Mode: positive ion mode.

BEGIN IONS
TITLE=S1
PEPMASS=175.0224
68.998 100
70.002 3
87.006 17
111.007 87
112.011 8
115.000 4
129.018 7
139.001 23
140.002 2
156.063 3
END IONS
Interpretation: Main product ions: 129.018 C5H5O4+, 111.007 C5H3O3+, 87.006 C3H3O3+, 68.998 C3HO2+. Composition C6H7O6+; not identified further. Confidence 1.00. Eluted at 19 s.
Candidates, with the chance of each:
Citric acid, O=C(O)CC(O)(CC(=O)O)C(=O)O as [M+H-H2O]+ (30%)
Aconitic acid, O=C(O)C=C(CC(=O)O)C(=O)O as [M+H]+ (11%)
3,4-dihydroxyhexa-2,4-dienedioic acid, O=C(O)C=C(O)C(O)=CC(=O)O as [M+H]+ (5%)
something else (54%)

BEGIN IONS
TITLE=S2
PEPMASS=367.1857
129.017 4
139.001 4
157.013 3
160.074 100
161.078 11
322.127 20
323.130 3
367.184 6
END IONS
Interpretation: Main product ions: 322.127 C16H20NO6+, 160.074 C10H10NO+. [M+H]+ of C18H26N2O6; a weak lead is CN(C)CCc1c[nH]c2ccc(OC3OC(CO)C(O)C(O)C3O)cc12 or something close to it. Confidence 0.54. Eluted at 22 s.
Candidates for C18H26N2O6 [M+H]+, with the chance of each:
CN(C)CCc1c[nH]c2ccc(OC3OC(CO)C(O)C(O)C3O)cc12 (54%)
CN(C)CCc1c[nH]c2cc(OC3OC(CO)C(O)C(O)C3O)ccc12 (18%)
something else (28%)

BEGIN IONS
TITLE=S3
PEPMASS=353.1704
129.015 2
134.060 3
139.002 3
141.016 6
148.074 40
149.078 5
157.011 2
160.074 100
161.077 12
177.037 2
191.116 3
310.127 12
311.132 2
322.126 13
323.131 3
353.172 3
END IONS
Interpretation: Assigned ions: 322.126 C16H20NO6+, 310.127 C15H20NO6+, 160.074 C10H10NO+, 148.074 C9H10NO+, 141.016 C6H5O4+. [M+H]+ of C17H24N2O6; a weak lead is CNCCc1c[nH]c2ccc(OC3OC(CO)C(O)C(O)C3O)cc12 or something close to it. Confidence 0.63. Eluted at 23 s.
Candidates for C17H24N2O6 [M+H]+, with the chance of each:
CNCCc1c[nH]c2ccc(OC3OC(CO)C(O)C(O)C3O)cc12 (63%)
CNCCc1c[nH]c2cc(OC3OC(CO)C(O)C(O)C3O)ccc12 (in silico) (3%)
something else (34%)

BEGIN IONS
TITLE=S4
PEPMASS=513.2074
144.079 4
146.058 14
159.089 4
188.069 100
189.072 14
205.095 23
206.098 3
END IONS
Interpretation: Tentative formulas, best first: C23H33N2O11+ 0.09. Eluted at 57 s.

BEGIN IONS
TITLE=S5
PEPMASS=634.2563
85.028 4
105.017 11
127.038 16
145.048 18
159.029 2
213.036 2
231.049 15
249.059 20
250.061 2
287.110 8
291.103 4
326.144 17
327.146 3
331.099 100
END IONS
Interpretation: Ion C24H44NO18+, likely [2M+NH4]+ of C12H20O9; structure open. Another ion of the same compound would help confirm this. Confidence 0.89. Eluted at 70 s.

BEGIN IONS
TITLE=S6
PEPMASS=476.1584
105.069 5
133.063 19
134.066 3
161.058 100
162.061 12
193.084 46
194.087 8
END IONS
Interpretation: Tentative composition C20H30NO10S+. Confidence 0.69. Eluted at 103 s.

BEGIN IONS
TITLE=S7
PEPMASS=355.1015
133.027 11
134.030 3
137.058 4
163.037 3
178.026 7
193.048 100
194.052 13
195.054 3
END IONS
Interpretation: Fragments: 193.048 C10H9O4+, 133.027 C8H5O2+. [M+H]+ of C16H18O9; a weak lead is Scopolin, COc1cc2ccc(=O)oc2cc1OC1OC(CO)C(O)C(O)C1O or something close to it. Likely class: Coumarins and derivatives. Confidence 0.65. Eluted at 141 s.
Candidates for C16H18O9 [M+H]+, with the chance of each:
Scopolin, COc1cc2ccc(=O)oc2cc1OC1OC(CO)C(O)C(O)C1O (5%)
daphnetin 7-O-methyl ether 8-glucoside, COc1ccc2ccc(=O)oc2c1OC1OC(CO)C(O)C(O)C1O (5%)
Magnolioside, COc1cc2oc(=O)ccc2cc1OC1OC(CO)C(O)C(O)C1O (4%)
something else (86%)

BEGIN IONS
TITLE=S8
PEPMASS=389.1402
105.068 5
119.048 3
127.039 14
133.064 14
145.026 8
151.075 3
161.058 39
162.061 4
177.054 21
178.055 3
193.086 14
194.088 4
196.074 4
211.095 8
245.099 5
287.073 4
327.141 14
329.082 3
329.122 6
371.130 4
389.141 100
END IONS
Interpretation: Ion C15H26NaO10+, likely [M+Na]+ of C15H26O10; structure open. This scan alone may not settle the call. Confidence 0.93. Eluted at 160 s.
Candidates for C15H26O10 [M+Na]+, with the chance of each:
CC(C)OC1OC(COC(=O)CC(C)(O)CC(=O)O)C(O)C(O)C1O (34%)
CC(C)OC1OC(CO)C(OC(=O)CC(C)(O)CC(=O)O)C(O)C1O (9%)
something else (57%)

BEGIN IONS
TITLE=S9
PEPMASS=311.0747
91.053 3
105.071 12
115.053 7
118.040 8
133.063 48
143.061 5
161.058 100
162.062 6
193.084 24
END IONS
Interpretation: Main product ions: 193.084 C11H13O3+, 161.058 C10H9O2+, 133.063 C9H9O+, 115.053 C9H7+, 105.071 C8H9+. Ion C14H15O8+, likely [M+H]+ of C14H14O8; structure open. Confidence 0.73. Eluted at 186 s.
Candidates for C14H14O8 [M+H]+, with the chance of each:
COc1cc(C=CCOC(=O)C(=O)C(=O)O)cc(OC)c1O (in silico) (17%)
something else (83%)

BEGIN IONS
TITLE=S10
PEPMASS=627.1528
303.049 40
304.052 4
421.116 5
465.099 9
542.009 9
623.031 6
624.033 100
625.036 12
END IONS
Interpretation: Main product ions: 465.099 C21H21O12+, 303.049 C15H11O7+. Tentative composition C27H31O17+. Much of the strong signal is not assigned to this ion. Eluted at 187 s.

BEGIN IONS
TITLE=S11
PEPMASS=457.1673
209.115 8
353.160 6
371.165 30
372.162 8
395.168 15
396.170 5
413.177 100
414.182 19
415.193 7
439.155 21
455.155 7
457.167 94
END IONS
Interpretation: Assigned ions: 439.155 C19H28NaO10+, 413.177 C18H30NaO9+, 395.168 C18H28NaO8+, 353.160 C18H25O7+, 209.115 C12H17O3+. Ion C19H30NaO11+, likely [M+Na]+ of C19H30O11; structure open. Confidence 0.89. Eluted at 189 s.

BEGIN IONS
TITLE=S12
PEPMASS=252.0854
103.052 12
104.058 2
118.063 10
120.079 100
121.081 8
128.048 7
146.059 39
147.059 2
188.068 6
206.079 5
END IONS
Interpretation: Peaks explained: 146.059 C9H8NO+, 120.079 C8H10N+, 103.052 C8H7+. Tentatively n-carboxyacetyl-d-phenylalanine, O=C(O)CC(=O)NC(Cc1ccccc1)C(=O)O (C12H13NO5, [M+H]+). Confidence 0.52. Eluted at 193 s.
Candidates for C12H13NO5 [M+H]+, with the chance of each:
n-carboxyacetyl-d-phenylalanine, O=C(O)CC(=O)NC(Cc1ccccc1)C(=O)O (52%)
something else (48%)

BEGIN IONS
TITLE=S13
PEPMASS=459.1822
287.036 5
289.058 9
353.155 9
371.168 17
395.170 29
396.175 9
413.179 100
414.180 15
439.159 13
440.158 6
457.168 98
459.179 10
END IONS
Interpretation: Tentative formulas, best first: C21H31O11+ 0.26. Eluted at 199 s.

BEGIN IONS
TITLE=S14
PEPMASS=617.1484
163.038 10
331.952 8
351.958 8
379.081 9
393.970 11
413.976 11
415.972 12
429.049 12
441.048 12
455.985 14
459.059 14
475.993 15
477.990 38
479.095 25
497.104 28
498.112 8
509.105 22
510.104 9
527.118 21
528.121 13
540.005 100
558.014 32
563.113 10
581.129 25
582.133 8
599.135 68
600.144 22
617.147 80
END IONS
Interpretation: Composition C27H30NaO15+; not identified further. Confidence 1.00. Eluted at 200 s.

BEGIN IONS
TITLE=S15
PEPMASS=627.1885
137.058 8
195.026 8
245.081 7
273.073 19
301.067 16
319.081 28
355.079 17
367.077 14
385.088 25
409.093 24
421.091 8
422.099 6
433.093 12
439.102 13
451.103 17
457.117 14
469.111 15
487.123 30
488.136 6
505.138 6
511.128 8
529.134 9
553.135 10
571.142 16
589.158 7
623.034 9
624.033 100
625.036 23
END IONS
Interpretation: Main product ions: 487.123 C17H27O16+, 409.093 C15H21O13+, 385.088 C20H17O8+, 273.073 C15H13O5+. Composition C28H35O16+; not identified further. Confidence 0.98. Eluted at 204 s.

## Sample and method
Source given for the study: food metagenome
Acquired on: maXis
Sample: food source: plant; extract: ethanol-water (19:1); method: C18 reverse phase UHPLC, maXis Impact HD, ESI positive, LC-MS/MS; material: bergamot
Dataset: GFOP - Food - Italy - Italy plate1
